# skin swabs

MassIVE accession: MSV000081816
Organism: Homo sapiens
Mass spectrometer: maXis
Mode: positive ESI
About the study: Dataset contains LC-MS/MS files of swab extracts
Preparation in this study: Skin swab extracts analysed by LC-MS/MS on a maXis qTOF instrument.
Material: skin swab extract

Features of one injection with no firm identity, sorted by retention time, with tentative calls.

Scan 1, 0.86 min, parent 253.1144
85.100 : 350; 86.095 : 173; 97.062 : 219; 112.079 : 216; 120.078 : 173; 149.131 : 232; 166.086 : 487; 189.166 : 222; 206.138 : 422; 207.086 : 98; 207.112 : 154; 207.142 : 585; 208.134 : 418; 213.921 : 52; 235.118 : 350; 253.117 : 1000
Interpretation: Low-mass fragments fit 86.095 C5H12N+, 85.100 C6H13+. Possible markers: 86.095 (leucine or isoleucine immonium).

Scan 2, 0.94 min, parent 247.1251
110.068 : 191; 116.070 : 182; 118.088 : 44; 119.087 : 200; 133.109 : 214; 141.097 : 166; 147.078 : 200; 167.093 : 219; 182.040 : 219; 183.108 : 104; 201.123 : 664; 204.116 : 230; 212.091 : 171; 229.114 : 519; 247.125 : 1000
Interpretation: Mass differences fit H2O to 229.114, CH2O2 + H2O to 183.108.

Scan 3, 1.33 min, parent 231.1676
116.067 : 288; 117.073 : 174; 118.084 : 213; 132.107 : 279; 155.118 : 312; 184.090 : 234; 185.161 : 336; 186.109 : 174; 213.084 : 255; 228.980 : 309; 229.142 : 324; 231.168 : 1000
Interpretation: Best ion formula, uncertain: C11H23N2O3+. A better scan would help confirm this.

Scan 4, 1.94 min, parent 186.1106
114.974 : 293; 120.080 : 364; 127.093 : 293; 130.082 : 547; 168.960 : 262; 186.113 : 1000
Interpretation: Best ion formula, uncertain: C9H16NO3+. A better scan would help confirm this.

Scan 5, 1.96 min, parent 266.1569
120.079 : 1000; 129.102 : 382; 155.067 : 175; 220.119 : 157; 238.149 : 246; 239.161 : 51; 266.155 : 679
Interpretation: Best ion formula, uncertain: C14H21N2O3+. The selected precursor is its M+1 isotope peak. (p = 0.64)

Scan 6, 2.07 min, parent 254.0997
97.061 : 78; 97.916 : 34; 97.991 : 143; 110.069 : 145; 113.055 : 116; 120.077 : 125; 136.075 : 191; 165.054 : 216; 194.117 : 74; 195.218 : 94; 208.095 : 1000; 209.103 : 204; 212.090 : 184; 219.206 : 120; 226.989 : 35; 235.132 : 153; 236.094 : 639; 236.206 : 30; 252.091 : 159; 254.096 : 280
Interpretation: Tentatively N-Lactoyl-tyrosine (N-Lac-Tyr), CC(O)C(=O)NC(Cc1ccc(O)cc1)C(=O)O or a related isomer (C12H15NO5, [M+H]+). A better scan would help confirm this. (p = 0.52).
Possible structures for C12H15NO5 [M+H]+ (probability): N-Lactoyl-tyrosine (N-Lac-Tyr), CC(O)C(=O)NC(Cc1ccc(O)cc1)C(=O)O, p=0.16; COCC(=O)NC(Cc1ccc(O)cc1)C(=O)O, p=0.05; 3-hydroxypropionyl tyrosine, O=C(CCO)NC(Cc1ccc(O)cc1)C(=O)O, p=0.03; CC(O)C(=O)NC(Cc1cccc(O)c1)C(=O)O (in silico), p=0.03; not listed, p=0.73
Fragment ions: 236.094 C12H14NO4+ (loss of H2O); 212.090 C10H14NO4+ (loss of C2H2O); 208.095 C11H14NO3+ (loss of CH2O2); 165.054 C9H9O3+ (loss of C3H7NO2); 136.075 C8H10NO+ (loss of C4H6O4)

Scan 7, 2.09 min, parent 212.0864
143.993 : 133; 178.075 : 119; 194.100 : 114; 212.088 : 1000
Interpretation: Ion formula C8H15NNaO4+; adduct and structure open. Another ion of the same compound would help confirm this.

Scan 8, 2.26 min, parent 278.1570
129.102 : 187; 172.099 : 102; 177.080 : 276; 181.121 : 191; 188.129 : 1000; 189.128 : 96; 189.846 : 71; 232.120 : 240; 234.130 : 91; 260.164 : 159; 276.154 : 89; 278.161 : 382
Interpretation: Formula candidates: C12H24NO6+ 0.09.

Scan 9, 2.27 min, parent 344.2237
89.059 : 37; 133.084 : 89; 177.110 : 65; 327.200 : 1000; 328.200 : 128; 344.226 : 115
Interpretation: [M+NH4]+ of C14H30O8, probably heptaethylene glycol, OCCOCCOCCOCCOCCOCCOCCO. A better scan would help confirm this. (p = 0.72).
Possible structures for C14H30O8 [M+NH4]+ (probability): heptaethylene glycol, OCCOCCOCCOCCOCCOCCOCCO, p=0.72; not listed, p=0.28
Fragment ions: 344.226 precursor; 328.200 C13H30NO8+ (loss of CH4); 327.200 C14H31O8+ (loss of NH3); 177.110 C8H17O4+ (*CCOCCOCCOCCO); 133.084 C6H13O3+ (*CCOCCOCCO)

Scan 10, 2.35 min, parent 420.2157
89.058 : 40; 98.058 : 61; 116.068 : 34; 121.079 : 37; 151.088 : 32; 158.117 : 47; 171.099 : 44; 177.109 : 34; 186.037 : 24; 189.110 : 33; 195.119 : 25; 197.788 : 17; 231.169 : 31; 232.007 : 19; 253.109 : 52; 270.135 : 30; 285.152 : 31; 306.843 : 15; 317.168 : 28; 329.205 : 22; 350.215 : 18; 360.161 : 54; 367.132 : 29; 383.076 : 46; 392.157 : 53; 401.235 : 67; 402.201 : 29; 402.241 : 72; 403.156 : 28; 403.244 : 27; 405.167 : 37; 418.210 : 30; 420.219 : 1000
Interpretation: Best ion formula, uncertain: C17H35NNaO9+. Another ion of the same compound would help confirm this.

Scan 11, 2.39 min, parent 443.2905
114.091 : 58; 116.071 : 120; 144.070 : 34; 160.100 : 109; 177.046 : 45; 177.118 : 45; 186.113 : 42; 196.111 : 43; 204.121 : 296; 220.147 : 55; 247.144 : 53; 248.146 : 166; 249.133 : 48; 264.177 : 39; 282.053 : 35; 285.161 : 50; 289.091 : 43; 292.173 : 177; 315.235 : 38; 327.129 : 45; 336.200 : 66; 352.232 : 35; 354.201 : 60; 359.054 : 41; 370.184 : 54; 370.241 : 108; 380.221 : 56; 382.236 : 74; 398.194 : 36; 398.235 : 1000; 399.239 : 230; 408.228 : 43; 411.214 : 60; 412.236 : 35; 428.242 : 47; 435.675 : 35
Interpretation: Mass differences fit C2H7N to 398.235. Low-mass fragments fit 116.071 C5H10NO2+.

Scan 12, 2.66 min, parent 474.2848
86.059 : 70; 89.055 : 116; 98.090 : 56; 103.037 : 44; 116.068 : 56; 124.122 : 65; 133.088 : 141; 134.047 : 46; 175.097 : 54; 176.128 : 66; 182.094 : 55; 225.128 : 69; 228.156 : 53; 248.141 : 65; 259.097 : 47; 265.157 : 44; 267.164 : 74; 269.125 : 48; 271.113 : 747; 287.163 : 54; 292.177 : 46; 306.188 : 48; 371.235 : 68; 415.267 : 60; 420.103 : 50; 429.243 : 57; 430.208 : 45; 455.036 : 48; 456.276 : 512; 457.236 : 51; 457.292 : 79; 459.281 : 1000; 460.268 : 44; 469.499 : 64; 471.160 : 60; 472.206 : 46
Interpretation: Mass differences fit H2O to 456.276. Low-mass fragments fit 86.059 C4H8NO+.

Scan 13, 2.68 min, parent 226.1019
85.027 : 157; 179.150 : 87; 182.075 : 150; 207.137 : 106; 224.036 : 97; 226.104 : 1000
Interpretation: Best ion formula, uncertain: C9H17NNaO4+. Another ion of the same compound would help confirm this.

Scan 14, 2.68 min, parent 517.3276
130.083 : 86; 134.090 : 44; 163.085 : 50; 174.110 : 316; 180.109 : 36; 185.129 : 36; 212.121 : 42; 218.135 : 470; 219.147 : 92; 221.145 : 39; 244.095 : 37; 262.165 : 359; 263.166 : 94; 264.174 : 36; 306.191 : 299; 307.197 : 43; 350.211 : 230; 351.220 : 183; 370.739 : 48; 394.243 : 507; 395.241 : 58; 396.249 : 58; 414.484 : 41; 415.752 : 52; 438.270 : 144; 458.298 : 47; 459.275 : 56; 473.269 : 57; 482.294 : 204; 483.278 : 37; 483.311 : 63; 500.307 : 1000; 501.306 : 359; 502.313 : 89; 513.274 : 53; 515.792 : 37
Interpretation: Best ion formula, uncertain: C22H49N2O11+. Likely class: Organooxygen compounds. (p = 0.69).
Possible structures for C22H45NO11 [M+NH4]+ (probability): CC(=O)N(CCOCCOCCOCCOCCO)CCOCCOCCOCCOCCO (in silico), p=0.14; CC(=O)NCCOCCOCCOCCOCCOCCOCCOCCOCCOCCO (in silico), p=0.03; not listed, p=0.83
Fragment ions: 501.306 C21H45N2O11+ (loss of CH4); 500.307 C22H46NO11+ (loss of NH3); 482.294 C22H44NO10+ (loss of H2O + NH3); 473.269 C19H41N2O11+ (loss of C3H8); 459.275 C20H43O11+ (loss of C2H6N2); 458.298 C20H44NO10+ (loss of C2H5NO); 438.270 C20H40NO9+ (loss of C2H9NO2); 262.165 C12H24NO5+; 219.147 C13H19N2O+; 163.085 C9H11N2O+

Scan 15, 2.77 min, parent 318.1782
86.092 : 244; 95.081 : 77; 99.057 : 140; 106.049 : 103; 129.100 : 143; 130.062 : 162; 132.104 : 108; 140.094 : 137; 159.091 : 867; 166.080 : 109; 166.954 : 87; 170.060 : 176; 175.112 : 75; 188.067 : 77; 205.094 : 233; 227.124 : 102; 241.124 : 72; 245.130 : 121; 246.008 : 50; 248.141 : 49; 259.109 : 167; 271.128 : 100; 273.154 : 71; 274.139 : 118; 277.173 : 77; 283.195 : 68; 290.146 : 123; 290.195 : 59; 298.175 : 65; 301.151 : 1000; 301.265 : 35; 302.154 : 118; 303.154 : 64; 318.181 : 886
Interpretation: Best ion formula, uncertain: C17H24N3O3+. (p = 0.58).
Possible structures for C17H23N3O3 [M+H]+ (probability): tryptophylisoleucine, CCC(C)C(NC(=O)C(N)Cc1c[nH]c2ccccc12)C(=O)O, p=0.22; CC(C)CC(NC(=O)C(N)Cc1c[nH]c2ccccc12)C(=O)O, p=0.17; not listed, p=0.61
Fragment ions: 318.181 precursor; 301.151 C17H21N2O3+ (loss of NH3); 259.109 C14H15N2O3+ (loss of C3H9N); 248.141 C13H18N3O2+ (loss of C4H6O); 245.130 C14H17N2O2+ (loss of C3H7NO); 241.124 C16H17O2+ (loss of CH7N3O); 175.112 C12H15O+ (loss of C5H9N3O2); 170.060 C11H8NO+ (loss of C6H16N2O2); 159.091 C10H11N2+ (loss of C7H13NO3); 132.104 C6H14NO2+ (loss of C11H10N2O); 130.062 C4H8N3O2+ (loss of C13H16O); 106.049 C3H8NO3+

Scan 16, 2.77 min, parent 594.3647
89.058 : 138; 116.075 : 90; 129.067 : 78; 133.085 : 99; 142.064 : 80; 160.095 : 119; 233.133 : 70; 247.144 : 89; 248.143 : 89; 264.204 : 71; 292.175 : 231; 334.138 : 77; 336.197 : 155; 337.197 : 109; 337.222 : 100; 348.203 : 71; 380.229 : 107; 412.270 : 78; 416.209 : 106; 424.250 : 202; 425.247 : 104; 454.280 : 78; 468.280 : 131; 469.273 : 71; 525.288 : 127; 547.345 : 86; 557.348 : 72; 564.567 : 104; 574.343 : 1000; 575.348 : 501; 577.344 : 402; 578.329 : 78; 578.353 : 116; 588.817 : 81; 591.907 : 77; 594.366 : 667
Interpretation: Ion formula C25H56NO14+; adduct and structure open. A better scan would help confirm this.
